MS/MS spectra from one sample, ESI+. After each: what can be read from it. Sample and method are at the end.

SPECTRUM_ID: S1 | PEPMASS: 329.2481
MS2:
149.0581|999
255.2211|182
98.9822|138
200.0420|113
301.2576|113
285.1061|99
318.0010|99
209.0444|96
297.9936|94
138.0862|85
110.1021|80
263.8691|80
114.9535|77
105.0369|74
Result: Tentative composition C22H33O2+. Some main peaks are unassigned, so the spectrum may be mixed. It comes off at 4.8 min.

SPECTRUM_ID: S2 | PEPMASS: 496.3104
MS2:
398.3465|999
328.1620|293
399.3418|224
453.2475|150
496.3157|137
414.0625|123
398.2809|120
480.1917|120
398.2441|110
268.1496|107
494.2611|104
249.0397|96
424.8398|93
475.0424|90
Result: Tentative composition C27H46NO5S+. Some main peaks are unassigned, so the spectrum may be mixed. It comes off at 3.4 min.

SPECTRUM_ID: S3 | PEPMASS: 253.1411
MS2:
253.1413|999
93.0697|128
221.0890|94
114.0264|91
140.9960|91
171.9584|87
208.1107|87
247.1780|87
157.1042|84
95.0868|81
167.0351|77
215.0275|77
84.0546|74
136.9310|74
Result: Tentative composition C12H22NaO4+. This ion alone may not settle the call. It comes off at 4.0 min.

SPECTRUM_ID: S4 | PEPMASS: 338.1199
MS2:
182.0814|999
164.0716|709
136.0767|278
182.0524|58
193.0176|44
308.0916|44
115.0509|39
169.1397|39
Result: Fragments with one fitting formula: 136.0767 C8H10NO+. Possible markers: 136.0767 (tyrosine immonium). Candidate ion formulas, none certain: C11H20N3O9+ 0.19. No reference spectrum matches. It comes off at 3.1 min.

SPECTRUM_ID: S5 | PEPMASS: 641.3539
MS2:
321.1812|999 C17H25N2O4+
168.1023|279 C9H14NO2+
639.3363|237
345.1779|174 C14H25N4O6+
303.1690|164 C17H23N2O3+
196.0956|163
322.1819|131
178.0865|108 C10H12NO2+
641.3500|87 C34H49N4O8+ precursor
150.0920|87 C9H12NO+
470.2609|75
514.2567|69
344.1718|61 C16H26NO7+
136.0739|55
Result: Tentative composition C34H49N4O8+. This ion alone may not settle the call. It comes off at 3.3 min.

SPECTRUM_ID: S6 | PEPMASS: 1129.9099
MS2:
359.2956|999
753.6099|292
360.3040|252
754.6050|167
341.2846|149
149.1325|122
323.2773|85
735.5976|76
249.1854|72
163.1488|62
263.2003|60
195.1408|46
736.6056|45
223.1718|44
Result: Fragments with one fitting formula: 163.1488 C12H19+, 149.1325 C11H17+. No formula scored well. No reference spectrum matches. It comes off at 6.1 min.

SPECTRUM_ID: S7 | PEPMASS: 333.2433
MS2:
149.0602|999 C9H9O2+ (loss of C12H24O)
333.2408|115 C21H33O3+ precursor
273.2238|113
331.2110|81
150.0631|62
274.2312|57
331.1484|56
219.0486|52
151.0739|50
288.0374|50
283.2109|49
298.1883|44
321.1589|42
121.1011|39
Result: Ion C21H33O3+, likely [M+H]+ of C21H32O3; structure open. It comes off at 5.1 min.

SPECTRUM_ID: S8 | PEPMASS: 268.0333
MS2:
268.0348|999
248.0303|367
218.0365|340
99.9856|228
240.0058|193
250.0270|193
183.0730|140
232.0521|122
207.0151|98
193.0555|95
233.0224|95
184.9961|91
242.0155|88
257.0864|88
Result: Tentative composition C13H9ClF2NO+. This scan alone may not settle the call. It comes off at 4.8 min.

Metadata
Organism or sample type: Homo sapiens
Mass spectrometer: impact
Material: feces
Extract: ethanol-water (9:1)
Clinical group: healthy
Time: day 12
Method: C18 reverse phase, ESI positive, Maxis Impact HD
Dataset: Malawi Legume Study
